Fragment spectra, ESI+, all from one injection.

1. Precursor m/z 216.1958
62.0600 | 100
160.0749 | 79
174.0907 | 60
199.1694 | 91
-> Ion C12H26NO2+, likely [M+H]+ of C12H25NO2; structure open. RT 7.5 min.

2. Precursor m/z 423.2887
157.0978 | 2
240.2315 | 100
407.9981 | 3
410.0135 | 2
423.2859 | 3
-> Likely CCCCCCCCCCCC(=O)NCCC[N+](C)(C)CC(O)CS(=O)(=O)[O-] or a close isomer (C20H42N2O5S, [M+H]+). Likely class: Fatty Acyls. (p = 0.81). RT 7.5 min.
Structure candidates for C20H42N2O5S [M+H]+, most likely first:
  0.81 CCCCCCCCCCCC(=O)NCCC[N+](C)(C)CC(O)CS(=O)(=O)[O-]
  0.19 none of these

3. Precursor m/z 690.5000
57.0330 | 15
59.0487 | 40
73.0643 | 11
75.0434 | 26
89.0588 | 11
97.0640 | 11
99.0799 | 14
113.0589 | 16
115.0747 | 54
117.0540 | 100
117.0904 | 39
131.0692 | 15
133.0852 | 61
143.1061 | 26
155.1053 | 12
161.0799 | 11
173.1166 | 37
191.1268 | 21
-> Ion C33H72NO13+, likely [M+NH4]+ of C33H68O13; structure open. This scan alone may not settle the call. (p = 0.78). RT 7.5 min.

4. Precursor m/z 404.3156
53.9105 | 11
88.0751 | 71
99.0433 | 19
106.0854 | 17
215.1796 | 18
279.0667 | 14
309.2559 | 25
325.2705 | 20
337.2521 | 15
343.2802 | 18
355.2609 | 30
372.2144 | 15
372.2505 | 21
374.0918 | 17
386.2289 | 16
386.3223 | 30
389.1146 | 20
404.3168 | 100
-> Ion formula C25H42NO3+; adduct and structure open. This scan alone may not settle the call. RT 7.6 min.

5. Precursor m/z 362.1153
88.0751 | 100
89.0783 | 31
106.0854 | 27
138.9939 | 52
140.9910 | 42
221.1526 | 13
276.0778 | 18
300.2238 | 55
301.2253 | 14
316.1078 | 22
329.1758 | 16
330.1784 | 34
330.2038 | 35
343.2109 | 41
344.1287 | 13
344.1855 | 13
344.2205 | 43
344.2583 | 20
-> Tentatively bezafibrate, CC(C)(Oc1ccc(CCNC(=O)c2ccc(Cl)cc2)cc1)C(=O)O (C19H20ClNO4, [M+H]+). RT 7.6 min.

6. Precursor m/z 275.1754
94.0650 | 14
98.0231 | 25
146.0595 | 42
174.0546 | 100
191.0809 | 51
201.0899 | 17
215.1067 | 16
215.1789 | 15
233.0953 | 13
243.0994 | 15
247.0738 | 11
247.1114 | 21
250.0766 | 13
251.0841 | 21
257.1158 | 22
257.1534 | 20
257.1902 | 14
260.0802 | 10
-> Fragments: 191.0809 C10H11N2O2+, 174.0546 C10H8NO2+, 146.0595 C9H8NO+, 98.0231 C4H4NO2+. Ion formula probably C16H23N2O2+. (p = 0.65). RT 7.6 min.

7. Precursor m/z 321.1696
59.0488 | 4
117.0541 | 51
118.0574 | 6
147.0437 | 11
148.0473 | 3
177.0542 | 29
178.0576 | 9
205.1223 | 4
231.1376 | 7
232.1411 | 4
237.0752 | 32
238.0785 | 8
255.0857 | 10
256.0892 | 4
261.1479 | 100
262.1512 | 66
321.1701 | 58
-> Ion C18H25O5+, likely [M+H]+ of C18H24O5; structure open. (p = 0.86). RT 7.7 min.

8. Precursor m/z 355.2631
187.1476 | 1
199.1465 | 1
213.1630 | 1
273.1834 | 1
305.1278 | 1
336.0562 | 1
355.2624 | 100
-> Ion formula probably C24H35O2+. This scan alone may not settle the call. (p = 0.84). RT 7.7 min.

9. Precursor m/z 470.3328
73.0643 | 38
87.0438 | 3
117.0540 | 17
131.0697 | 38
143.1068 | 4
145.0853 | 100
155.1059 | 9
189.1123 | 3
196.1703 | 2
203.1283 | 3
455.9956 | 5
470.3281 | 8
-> Ion C22H48NO9+, likely [M+NH4]+ of C22H44O9; structure open. (p = 0.75). RT 7.7 min.
Structure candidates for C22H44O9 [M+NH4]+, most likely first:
  0.13 CCOC(=O)CCOCCOCCOCCOCCOCCOCCOCC(C)CC
  0.05 CCCCCOCCOCCOCCOCCOCCOCCOCCC(=O)OCC
  0.82 none of these

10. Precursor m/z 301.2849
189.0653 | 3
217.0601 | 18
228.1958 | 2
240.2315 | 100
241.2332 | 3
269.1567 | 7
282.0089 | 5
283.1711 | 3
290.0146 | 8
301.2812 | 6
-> Ion C17H37N2O2+, likely [M+H]+ of C17H36N2O2; structure open. (p = 0.86). RT 7.8 min.
Structure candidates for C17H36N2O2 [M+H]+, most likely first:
  0.40 lauramidopropyl dimethylamine oxide, CCCCCCCCCCCC(=O)NCCC[N+](C)(C)[O-]
  0.60 none of these

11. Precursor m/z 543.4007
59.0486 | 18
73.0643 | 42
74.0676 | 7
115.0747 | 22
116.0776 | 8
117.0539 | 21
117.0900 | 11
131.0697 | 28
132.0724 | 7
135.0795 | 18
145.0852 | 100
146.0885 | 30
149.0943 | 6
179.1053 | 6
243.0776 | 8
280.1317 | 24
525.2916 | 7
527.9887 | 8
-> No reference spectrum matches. No formula scored well. By mass alone: 145.0852 C7H13O3+, 131.0697 C6H11O3+, 117.0539 C5H9O3+, 115.0747 C6H11O2+, 73.0643 C4H9O+. RT 7.9 min.

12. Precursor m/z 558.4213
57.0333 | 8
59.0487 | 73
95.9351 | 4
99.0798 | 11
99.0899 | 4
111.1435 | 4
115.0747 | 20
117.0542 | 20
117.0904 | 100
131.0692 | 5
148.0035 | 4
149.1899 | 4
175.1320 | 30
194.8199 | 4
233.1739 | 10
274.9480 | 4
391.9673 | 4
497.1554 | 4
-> Likely PPG (9), CC(O)COC(C)COC(C)COC(C)COC(C)COC(C)COC(C)COC(C)COC(C)CO (C27H56O10, [M+NH4]+). Likely class: Organooxygen compounds. (p = 0.89). RT 7.9 min.
Structure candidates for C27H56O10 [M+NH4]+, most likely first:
  0.89 PPG (9), CC(O)COC(C)COC(C)COC(C)COC(C)COC(C)COC(C)COC(C)COC(C)CO
  0.11 none of these

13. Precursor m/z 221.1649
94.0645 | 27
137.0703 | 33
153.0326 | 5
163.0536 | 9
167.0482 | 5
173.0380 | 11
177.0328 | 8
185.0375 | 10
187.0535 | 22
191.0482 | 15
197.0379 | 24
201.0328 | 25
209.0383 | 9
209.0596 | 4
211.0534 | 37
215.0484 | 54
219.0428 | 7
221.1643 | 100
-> Ion formula C13H21N2O+; adduct and structure open. This scan alone may not settle the call. RT 7.9 min.

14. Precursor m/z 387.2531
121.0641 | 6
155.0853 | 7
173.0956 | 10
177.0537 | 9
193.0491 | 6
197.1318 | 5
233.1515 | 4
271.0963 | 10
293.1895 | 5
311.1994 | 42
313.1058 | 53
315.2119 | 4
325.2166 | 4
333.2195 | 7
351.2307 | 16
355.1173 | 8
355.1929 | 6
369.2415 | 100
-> Ion C24H35O4+, likely [M+H]+ of C24H34O4; structure open. Likely class: Steroids and steroid derivatives. (p = 0.83). RT 7.9 min.
Structure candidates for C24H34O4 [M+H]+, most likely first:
  0.37 12alpha-hydroxy-3-oxochola-4,6-dien-24-oate, CC(CCC(=O)O)C1CCC2C3C=CC4=CC(=O)CCC4(C)C3CC(O)C12C
  0.63 none of these

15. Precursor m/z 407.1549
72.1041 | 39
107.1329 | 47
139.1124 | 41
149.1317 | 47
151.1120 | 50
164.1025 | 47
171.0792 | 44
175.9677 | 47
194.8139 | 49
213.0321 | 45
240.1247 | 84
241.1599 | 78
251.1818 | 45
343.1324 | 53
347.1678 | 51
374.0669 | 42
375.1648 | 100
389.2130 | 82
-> Ion formula probably C17H27O11+. Another ion of the same compound would help confirm this. RT 8.0 min.

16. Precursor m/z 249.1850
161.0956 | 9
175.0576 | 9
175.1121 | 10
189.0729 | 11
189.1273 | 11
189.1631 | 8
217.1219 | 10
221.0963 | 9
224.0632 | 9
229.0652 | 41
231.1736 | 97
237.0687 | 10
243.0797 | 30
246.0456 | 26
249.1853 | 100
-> Ion formula C16H25O2+; adduct and structure open. This scan alone may not settle the call. RT 8.0 min.

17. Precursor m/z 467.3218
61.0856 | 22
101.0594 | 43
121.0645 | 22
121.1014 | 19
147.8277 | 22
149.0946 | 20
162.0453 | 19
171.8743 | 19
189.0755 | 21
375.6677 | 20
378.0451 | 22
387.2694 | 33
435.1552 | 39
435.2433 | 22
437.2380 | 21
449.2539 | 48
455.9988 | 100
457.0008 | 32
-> Ion formula C23H47O9+; adduct and structure open. This scan alone may not settle the call. RT 8.0 min.

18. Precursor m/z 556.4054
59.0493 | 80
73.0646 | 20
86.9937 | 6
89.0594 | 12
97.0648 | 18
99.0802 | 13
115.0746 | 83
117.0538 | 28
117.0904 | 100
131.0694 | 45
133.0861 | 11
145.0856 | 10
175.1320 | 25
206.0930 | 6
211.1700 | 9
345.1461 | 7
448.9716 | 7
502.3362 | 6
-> Ion C27H58NO10+, likely [M+NH4]+ of C27H54O10; structure open. This scan alone may not settle the call. (p = 0.89). RT 8.0 min.

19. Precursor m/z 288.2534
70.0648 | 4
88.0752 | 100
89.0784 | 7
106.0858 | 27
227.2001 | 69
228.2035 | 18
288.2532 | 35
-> [M+H]+ of C16H33NO3; a weak lead is Lauryl diethanolamide, CCCCCCCCCCCC(=O)N(CCO)CCO or something close to it. Likely class: Fatty Acyls. (p = 0.61). RT 8.1 min.
Structure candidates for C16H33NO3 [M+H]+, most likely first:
  0.61 Lauryl diethanolamide, CCCCCCCCCCCC(=O)N(CCO)CCO
  0.06 2-(2-hydroxyethylamino)ethyl dodecanoate, CCCCCCCCCCCC(=O)OCCNCCO
  0.33 none of these

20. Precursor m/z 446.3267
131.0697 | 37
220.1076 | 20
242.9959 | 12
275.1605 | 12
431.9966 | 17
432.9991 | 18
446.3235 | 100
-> Ion formula probably C27H44NO4+. RT 8.1 min.

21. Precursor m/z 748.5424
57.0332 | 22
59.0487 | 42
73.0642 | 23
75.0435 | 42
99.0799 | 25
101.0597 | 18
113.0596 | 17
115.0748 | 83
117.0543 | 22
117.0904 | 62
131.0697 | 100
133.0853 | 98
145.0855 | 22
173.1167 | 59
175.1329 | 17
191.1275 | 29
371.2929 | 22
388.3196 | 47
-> Ion formula probably C36H78NO14+. (p = 0.83). RT 8.1 min.

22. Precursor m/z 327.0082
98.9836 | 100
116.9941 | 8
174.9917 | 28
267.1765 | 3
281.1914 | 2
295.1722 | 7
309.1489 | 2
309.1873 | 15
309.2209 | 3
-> Ion C9H19Cl3O4P+, likely [M+H]+ of C9H18Cl3O4P; structure open. This scan alone may not settle the call. (p = 0.76). RT 8.1 min.

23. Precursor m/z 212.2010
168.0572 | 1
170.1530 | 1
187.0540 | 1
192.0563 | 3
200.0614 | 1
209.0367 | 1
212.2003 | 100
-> Ion formula probably C13H26NO+. This scan alone may not settle the call. RT 8.2 min.

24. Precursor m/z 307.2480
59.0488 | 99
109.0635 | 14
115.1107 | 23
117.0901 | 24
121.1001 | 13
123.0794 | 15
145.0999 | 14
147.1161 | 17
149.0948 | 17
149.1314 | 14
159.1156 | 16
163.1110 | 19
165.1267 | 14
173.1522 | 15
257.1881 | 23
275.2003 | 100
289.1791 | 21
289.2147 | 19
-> Ion C16H35O5+, likely [M+H]+ of C16H34O5; structure open. Likely class: Organooxygen compounds. (p = 0.76). RT 8.2 min.
Structure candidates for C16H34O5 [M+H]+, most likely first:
  0.21 CCCCOCC(C)OCC(C)OCC(C)OCC(C)O
  0.06 3-[3-[3-(3-butoxypropoxy)propoxy]propoxy]propan-1-ol, CCCCOCCCOCCCOCCCOCCCO
  0.04 2-[2-[2-(2-butoxypropoxy)propoxy]propoxy]propan-1-ol, CCCCOC(C)COC(C)COC(C)COC(C)CO
  0.03 2-[2-[2-(2-butan-2-yloxypropoxy)propoxy]propoxy]propan-1-ol, CCC(C)OC(C)COC(C)COC(C)COC(C)CO
  0.66 none of these

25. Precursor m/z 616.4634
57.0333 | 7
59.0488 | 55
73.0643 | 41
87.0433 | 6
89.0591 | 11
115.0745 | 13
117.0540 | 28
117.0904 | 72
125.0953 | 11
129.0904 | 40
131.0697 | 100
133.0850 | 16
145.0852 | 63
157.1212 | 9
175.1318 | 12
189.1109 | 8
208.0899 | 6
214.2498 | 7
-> Fragments: 145.0852 C7H13O3+, 131.0697 C6H11O3+, 117.0904 C6H13O2+. Tentatively PPG (10), CC(O)COC(C)COC(C)COC(C)COC(C)COC(C)COC(C)COC(C)COC(C)COC(C)CO (C30H62O11, [M+NH4]+). Likely class: Organooxygen compounds. (p = 0.52). RT 8.2 min.
Structure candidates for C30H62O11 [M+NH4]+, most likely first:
  0.52 PPG (10), CC(O)COC(C)COC(C)COC(C)COC(C)COC(C)COC(C)COC(C)COC(C)COC(C)CO
  0.48 none of these

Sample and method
Source given for the study: environmental samples
MS platform: LTQ Orbitrap Elite
Preparation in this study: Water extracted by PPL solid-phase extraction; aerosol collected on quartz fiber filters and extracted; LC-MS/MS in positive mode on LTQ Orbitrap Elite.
Latitude and longitude as deposited: 32.55 N, 117.08 W
Method: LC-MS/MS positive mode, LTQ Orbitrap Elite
Site: Tijuana River
Setting: river water (Tijuana River)
Extract: PPL solid-phase extraction
Material: seawater or river water
Title: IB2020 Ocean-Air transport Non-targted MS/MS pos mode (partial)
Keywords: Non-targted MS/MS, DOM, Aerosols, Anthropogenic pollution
